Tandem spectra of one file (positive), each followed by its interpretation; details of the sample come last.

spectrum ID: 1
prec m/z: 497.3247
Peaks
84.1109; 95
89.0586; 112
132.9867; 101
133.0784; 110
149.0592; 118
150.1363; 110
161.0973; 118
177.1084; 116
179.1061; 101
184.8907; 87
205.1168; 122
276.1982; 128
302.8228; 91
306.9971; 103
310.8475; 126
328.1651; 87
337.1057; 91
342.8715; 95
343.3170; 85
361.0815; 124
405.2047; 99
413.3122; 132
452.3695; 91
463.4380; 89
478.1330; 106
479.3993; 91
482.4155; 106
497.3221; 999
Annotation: Tentative composition C29H46NaO5+. Another ion of the same compound would help confirm this. Observed at 9.1 min.

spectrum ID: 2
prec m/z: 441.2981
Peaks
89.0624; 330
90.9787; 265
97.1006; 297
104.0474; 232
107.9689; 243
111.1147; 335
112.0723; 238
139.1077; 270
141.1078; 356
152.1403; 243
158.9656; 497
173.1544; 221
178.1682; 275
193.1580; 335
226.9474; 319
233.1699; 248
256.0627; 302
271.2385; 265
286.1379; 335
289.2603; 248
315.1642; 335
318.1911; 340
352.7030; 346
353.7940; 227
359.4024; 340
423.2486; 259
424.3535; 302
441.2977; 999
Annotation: Tentative composition C26H42NaO4+. Another ion of the same compound would help confirm this. Much of the strong signal is not assigned to this ion. Observed at 9.1 min.

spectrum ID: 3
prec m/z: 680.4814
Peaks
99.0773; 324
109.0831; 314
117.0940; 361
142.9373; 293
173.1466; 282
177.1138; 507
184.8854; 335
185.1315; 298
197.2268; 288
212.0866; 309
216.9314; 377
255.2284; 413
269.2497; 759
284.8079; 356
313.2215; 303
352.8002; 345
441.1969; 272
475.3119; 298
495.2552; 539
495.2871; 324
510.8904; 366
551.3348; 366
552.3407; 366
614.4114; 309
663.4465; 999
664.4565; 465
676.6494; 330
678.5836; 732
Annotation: Tentative composition C42H67NO4P+. This scan alone may not settle the call. Much of the strong signal is not assigned to this ion. Observed at 9.2 min.

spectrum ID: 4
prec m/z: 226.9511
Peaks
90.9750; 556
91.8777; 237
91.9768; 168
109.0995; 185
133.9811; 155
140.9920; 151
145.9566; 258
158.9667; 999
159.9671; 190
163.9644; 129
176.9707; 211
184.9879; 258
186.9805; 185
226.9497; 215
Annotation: Reads as inorganic or metal-containing ion. This scan alone may not settle the call. Observed at 9.3 min.

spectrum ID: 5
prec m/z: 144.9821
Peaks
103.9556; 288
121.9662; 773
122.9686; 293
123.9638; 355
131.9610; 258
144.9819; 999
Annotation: Reads as inorganic or metal-containing ion. Observed at 9.4 min.

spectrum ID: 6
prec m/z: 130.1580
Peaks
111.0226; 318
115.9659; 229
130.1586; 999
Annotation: Tentative composition C8H20N+. Observed at 9.5 min.

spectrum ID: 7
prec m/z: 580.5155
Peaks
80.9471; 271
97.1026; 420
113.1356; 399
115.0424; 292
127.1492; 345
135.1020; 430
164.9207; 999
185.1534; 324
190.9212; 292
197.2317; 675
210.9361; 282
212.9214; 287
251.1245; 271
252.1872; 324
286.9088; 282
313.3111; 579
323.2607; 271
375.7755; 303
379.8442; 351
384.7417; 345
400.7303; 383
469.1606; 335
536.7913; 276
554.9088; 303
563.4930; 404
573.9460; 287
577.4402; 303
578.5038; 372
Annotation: Ion formula C32H70NO7+; adduct and structure open. This scan alone may not settle the call. Much of the strong signal is not assigned to this ion. Observed at 9.5 min.

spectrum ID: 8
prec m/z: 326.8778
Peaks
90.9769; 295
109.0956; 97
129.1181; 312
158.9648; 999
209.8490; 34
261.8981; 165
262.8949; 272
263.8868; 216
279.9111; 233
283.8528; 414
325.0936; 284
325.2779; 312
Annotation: Reads as inorganic or metal-containing ion. This scan alone may not settle the call. Observed at 9.5 min.

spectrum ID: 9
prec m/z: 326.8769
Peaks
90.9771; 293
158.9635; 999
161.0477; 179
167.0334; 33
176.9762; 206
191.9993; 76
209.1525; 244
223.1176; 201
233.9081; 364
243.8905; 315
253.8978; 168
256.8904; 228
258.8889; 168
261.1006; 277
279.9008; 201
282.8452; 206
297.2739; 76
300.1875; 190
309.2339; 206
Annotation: Reads as inorganic or metal-containing ion. This scan alone may not settle the call. Observed at 9.5 min.

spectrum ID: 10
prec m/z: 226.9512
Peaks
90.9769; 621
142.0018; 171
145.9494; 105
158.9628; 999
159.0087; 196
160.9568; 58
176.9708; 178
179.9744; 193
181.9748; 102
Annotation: Reads as inorganic or metal-containing ion. Observed at 9.5 min.

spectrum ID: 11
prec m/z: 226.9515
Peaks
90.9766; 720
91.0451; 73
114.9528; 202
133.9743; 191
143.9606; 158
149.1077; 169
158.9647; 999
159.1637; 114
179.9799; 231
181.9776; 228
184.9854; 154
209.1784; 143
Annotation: Reads as salt cluster ion (C3HO4F3Na3+). This scan alone may not settle the call. Observed at 9.5 min.

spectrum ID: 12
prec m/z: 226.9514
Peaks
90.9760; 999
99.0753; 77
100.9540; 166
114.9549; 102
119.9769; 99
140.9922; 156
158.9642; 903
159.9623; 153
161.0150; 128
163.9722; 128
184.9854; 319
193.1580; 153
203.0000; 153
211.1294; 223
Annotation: Reads as salt cluster ion (C3H3O6Na4+). This scan alone may not settle the call. Observed at 9.6 min.

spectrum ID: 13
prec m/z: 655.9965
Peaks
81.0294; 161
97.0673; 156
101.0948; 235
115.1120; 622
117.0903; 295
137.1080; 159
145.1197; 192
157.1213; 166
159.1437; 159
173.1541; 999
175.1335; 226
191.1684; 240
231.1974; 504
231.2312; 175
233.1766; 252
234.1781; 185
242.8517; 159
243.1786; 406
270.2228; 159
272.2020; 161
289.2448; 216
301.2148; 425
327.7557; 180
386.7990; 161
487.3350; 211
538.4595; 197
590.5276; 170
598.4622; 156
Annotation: By mass alone: 137.1080 C8H13N2+. Observed at 9.6 min.

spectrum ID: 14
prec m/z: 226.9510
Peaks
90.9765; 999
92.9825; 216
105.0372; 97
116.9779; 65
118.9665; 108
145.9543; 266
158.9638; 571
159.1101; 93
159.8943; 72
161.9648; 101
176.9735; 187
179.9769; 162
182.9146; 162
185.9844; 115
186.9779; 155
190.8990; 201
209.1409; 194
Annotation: Reads as salt cluster ion (C3H3O6Na4+). This scan alone may not settle the call. Observed at 9.7 min.

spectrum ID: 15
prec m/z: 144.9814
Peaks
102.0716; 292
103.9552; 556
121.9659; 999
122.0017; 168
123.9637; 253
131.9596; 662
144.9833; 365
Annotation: Reads as inorganic or metal-containing ion. Observed at 9.7 min.

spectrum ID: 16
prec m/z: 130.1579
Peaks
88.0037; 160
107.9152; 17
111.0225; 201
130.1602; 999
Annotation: Tentative composition C8H20N+. This scan alone may not settle the call. Observed at 9.7 min.

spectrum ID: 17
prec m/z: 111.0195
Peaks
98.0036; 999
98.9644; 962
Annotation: Tentative composition C2H8O3P+. This scan alone may not settle the call. Observed at 9.8 min.

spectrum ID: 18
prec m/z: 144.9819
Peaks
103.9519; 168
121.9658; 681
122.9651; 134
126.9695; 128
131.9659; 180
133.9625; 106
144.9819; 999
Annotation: Tentative composition C5H2N2NaS+. This scan alone may not settle the call. Much of the strong signal is not assigned to this ion. Observed at 9.8 min.

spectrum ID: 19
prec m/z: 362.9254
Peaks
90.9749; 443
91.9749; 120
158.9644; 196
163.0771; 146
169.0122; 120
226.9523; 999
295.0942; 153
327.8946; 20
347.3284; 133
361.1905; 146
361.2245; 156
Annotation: Reads as inorganic or metal-containing ion. Observed at 9.9 min.

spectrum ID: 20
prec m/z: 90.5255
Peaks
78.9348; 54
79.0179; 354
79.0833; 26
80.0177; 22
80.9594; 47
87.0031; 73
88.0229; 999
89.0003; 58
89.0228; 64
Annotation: Unknown. Observed at 10.0 min.

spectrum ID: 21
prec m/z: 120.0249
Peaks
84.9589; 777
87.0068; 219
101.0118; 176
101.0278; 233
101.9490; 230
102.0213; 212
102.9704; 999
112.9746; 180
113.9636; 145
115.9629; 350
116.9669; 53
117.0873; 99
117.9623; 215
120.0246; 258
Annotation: Reads as inorganic or metal-containing ion. Observed at 10.0 min.

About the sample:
Organism: Homo sapiens
Instrument: maXis
Method: C18 positive ESI, maXis Q-TOF
Material: skin swab, Arm
Clinical group: healthy
Time: week 9
Treatment: personal products resumed
Study: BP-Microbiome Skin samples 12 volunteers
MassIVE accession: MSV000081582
